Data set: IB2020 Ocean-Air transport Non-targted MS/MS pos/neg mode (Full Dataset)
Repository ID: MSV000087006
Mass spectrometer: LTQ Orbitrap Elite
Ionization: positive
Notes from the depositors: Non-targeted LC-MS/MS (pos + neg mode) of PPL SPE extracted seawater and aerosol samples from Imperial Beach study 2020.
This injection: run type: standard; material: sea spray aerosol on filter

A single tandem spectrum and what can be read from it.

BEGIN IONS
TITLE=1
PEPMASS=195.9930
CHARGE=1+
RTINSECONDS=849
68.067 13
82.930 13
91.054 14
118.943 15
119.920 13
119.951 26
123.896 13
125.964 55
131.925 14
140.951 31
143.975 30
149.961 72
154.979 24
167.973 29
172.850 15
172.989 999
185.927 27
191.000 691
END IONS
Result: Likely inorganic or metal-containing ion. A better scan would help confirm this.
